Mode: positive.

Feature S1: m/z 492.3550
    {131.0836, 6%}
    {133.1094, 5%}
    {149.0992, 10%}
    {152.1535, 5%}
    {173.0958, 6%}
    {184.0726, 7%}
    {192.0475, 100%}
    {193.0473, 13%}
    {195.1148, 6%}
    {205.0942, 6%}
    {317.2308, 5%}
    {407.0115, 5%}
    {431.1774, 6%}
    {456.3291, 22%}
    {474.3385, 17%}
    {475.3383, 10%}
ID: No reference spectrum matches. Ranked ion formulas (unconfirmed): C29H50NO3S+ (51% of fragment height). Neutral losses: H2O to 474.3385, 2 H2O to 456.3291. tR 663 s.

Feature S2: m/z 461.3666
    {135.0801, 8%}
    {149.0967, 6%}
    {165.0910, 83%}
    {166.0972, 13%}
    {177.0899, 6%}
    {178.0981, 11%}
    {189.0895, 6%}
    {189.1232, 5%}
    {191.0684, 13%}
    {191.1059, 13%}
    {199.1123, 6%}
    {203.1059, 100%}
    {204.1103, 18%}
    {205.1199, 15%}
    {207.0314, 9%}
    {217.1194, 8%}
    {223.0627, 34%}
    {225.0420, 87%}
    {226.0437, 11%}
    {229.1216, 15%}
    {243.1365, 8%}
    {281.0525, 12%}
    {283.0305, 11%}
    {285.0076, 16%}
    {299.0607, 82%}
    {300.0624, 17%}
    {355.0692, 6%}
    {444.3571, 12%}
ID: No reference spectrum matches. Formula: undetermined. Fragments with one fitting formula: 165.0910 C10H13O2+, 135.0801 C9H11O+. tR 630 s.

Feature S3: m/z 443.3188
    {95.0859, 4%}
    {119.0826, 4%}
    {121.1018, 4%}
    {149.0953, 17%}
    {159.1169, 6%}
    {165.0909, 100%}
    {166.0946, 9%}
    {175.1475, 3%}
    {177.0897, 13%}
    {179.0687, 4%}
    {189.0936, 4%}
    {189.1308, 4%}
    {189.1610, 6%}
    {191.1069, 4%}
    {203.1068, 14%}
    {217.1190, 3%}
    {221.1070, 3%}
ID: Tentative composition C28H43O4+. The call may need more than this one scan. Estimated probability 0.63. tR 634 s.

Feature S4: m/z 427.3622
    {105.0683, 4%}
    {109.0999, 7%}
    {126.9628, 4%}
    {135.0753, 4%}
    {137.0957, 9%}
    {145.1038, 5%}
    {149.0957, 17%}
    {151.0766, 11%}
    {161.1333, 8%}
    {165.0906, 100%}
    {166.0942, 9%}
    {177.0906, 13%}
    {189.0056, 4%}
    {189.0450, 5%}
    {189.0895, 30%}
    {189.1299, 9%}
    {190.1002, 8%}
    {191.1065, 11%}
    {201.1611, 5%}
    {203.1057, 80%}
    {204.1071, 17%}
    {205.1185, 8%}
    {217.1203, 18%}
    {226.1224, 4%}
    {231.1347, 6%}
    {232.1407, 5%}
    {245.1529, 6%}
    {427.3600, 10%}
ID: Tentative composition C29H47O2+. Another ion of the same compound would help confirm this. Estimated probability 0.72. tR 630 s.

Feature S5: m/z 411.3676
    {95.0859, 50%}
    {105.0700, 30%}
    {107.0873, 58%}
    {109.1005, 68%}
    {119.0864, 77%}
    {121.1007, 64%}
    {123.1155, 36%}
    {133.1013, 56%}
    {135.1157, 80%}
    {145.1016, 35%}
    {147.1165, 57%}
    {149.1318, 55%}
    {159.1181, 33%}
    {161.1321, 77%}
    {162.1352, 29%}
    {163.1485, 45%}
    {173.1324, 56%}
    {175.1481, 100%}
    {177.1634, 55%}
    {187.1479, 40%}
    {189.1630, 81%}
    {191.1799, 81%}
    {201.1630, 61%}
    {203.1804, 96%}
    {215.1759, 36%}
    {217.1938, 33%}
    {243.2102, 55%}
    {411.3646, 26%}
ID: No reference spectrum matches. Formula: undetermined. Fragments with one fitting formula: 161.1321 C12H17+, 147.1165 C11H15+, 133.1013 C10H13+, 121.1007 C9H13+, 109.1005 C8H13+. tR 679 s.

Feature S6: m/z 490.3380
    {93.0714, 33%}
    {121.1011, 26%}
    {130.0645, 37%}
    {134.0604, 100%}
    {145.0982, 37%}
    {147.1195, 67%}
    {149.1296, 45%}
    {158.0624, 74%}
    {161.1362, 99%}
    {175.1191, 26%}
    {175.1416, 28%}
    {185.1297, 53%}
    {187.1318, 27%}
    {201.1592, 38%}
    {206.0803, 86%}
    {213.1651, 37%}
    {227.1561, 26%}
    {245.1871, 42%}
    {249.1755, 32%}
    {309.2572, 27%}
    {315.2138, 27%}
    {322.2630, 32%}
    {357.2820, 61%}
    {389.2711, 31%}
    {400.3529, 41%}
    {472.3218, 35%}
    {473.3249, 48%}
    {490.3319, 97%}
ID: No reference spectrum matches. Formula: undetermined. Neutral losses: H2O to 472.3218. Fragments with one fitting formula: 130.0645 C9H8N+, 121.1011 C9H13+. Commonly read as 130.0645 (indole methylene), though other structures fit. tR 686 s.

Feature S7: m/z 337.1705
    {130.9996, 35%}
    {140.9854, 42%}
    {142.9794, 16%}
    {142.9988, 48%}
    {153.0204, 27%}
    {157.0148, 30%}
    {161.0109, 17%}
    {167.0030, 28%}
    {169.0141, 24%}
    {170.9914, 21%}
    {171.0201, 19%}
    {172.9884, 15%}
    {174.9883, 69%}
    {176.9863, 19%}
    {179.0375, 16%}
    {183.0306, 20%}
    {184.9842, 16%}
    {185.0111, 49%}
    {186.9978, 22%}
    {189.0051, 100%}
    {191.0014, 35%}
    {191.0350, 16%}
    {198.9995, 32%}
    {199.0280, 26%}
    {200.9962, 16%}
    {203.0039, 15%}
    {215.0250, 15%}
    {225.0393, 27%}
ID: Likely metal adduct ion. Estimated probability 0.72. tR 653 s.

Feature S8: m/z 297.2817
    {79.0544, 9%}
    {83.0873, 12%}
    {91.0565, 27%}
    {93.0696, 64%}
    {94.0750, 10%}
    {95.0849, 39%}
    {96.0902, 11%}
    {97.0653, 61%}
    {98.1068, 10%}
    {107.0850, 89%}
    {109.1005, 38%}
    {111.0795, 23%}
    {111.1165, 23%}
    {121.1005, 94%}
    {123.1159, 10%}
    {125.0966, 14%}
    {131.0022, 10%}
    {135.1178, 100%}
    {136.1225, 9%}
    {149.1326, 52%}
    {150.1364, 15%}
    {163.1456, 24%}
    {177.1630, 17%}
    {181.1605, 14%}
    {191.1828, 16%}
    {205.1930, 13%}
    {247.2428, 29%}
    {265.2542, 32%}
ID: Assigned ions: 121.1005 C9H13+, 107.0850 C8H11+, 97.0653 C6H9O+, 93.0696 C7H9+. Ion formula C19H37O2+; adduct and structure open. Class: Fatty Acyls. Estimated probability 1.00. tR 668 s.

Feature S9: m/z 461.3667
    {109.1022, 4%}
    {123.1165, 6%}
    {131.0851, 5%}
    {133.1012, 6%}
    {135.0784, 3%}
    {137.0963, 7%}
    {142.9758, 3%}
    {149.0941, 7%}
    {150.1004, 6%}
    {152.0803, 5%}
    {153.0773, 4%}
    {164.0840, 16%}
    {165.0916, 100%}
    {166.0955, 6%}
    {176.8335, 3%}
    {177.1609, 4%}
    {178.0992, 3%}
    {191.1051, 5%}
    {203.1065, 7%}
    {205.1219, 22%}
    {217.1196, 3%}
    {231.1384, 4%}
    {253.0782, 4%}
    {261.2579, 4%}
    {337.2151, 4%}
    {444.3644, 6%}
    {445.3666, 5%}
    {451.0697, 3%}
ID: Main product ions: 205.1219 C13H17O2+, 165.0916 C10H13O2+, 137.0963 C9H13O+. [M+H]+ of C29H48O4; a weak lead is 13'-carboxy-alpha-tocopherol, Cc1c(C)c2c(c(C)c1O)CCC(C)(CCCC(C)CCCC(C)CCCC(C)C(=O)O)O2 or something close to it. Estimated probability 0.53. tR 661 s.
Candidates for C29H48O4 [M+H]+, with the chance of each: 13'-carboxy-alpha-tocopherol, Cc1c(C)c2c(c(C)c1O)CCC(C)(CCCC(C)CCCC(C)CCCC(C)C(=O)O)O2: 53%; not listed: 47%

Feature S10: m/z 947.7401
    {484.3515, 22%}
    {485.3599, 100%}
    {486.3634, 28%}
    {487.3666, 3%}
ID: Tentative composition C58H100NaO8+. Another ion of the same compound would help confirm this. Estimated probability 0.68. tR 631 s.

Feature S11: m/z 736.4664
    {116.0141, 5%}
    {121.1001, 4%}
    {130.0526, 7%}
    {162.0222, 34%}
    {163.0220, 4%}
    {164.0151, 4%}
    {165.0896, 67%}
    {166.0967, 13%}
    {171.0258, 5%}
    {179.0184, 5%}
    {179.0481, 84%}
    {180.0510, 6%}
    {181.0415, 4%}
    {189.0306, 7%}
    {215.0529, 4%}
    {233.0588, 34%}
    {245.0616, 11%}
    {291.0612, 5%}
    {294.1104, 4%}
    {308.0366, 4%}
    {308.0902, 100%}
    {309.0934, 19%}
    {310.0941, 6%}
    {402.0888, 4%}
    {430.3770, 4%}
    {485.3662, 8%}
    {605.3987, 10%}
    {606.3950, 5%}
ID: Assigned ions: 605.3987 C34H57N2O5S+, 485.3662 C28H53O4S+, 166.0967 C8H12N3O+, 162.0222 C5H8NO3S+. Likely formula C39H65N3O8S ([M+H]+, ion C39H66N3O8S+). Estimated probability 0.88. tR 641 s.

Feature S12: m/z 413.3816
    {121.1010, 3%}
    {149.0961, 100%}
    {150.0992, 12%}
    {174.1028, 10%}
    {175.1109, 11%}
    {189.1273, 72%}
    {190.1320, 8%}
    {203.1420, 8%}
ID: Fragments: 189.1273 C13H17O+, 149.0961 C10H13O+. [M+H-H2O]+ of C29H50O2; a weak lead is alpha-Tocopherol, Cc1c(C)c2c(c(C)c1O)CCC(C)(CCCC(C)CCCC(C)CCCC(C)C)O2 or something close to it. Class: Prenol lipids. Estimated probability 0.52. tR 660 s.
Candidates, with the chance of each: alpha-Tocopherol, Cc1c(C)c2c(c(C)c1O)CCC(C)(CCCC(C)CCCC(C)CCCC(C)C)O2 as [M+H-H2O]+: 52%; 2,5,7,8-tetramethyl-2-(4,8,12-trimethyltridecyl)chromene, Cc1cc(C)c2c(c1C)OC(C)(CCCC(C)CCCC(C)CCCC(C)C)C=C2 as [M+H]+ (in silico): 4%; 2-hexadecyl-2,5,7,8-tetramethyl-3,4-dihydrochromen-6-ol, CCCCCCCCCCCCCCCCC1(C)CCc2c(C)c(O)c(C)c(C)c2O1 as [M+H-H2O]+: 3%; Cc1cc(C)c2c(c1C)OC(C)(CCCC(C)CCCC(C)CCCC(C)C)C(O)C2 as [M+H-H2O]+: 3%; Cc1c(C)c2c(c(C)c1O)CC(C)(CCCC(C)CCCC(C)CCCC(C)C)OC2 as [M+H-H2O]+: 3%; not listed: 35%

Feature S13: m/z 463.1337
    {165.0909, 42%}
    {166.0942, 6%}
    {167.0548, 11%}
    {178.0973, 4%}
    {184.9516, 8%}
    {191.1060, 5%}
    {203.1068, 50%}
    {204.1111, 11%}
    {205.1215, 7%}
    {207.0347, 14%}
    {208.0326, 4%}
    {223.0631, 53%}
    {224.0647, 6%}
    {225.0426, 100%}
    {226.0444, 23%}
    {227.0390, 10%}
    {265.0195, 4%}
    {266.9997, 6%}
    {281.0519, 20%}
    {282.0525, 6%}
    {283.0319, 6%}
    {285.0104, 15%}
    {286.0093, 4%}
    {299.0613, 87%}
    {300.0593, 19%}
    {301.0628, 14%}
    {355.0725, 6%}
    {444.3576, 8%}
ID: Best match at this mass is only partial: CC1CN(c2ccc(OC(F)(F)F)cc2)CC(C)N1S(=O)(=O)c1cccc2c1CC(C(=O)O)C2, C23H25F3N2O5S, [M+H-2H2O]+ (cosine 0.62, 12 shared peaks). Formula: undetermined. Fragments with one fitting formula: 165.0909 C10H13O2+. tR 632 s.

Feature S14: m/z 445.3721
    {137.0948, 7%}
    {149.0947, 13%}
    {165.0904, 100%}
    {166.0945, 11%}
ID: Ion formula C29H49O3+; adduct and structure open. This scan alone may not settle the call. Estimated probability 0.98. tR 671 s.

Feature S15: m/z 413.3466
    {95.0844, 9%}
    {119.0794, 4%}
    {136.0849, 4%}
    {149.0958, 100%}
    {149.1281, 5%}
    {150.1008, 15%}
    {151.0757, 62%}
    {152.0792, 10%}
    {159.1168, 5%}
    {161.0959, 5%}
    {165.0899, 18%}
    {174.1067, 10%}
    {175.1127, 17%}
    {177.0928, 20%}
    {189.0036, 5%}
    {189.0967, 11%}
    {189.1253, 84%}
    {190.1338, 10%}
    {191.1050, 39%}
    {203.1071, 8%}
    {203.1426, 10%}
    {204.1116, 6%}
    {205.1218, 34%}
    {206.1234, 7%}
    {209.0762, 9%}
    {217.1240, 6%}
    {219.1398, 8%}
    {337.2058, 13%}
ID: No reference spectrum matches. Formula: undetermined. Fragments with one fitting formula: 159.1168 C12H15+, 149.0958 C10H13O+. tR 657 s.

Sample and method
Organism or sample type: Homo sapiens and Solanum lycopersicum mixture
MS platform: maXis
Material: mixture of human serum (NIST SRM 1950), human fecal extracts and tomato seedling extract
Serum percent: 50
Extract: 70/30 methanol/water, SPE Oasis HLB
Study: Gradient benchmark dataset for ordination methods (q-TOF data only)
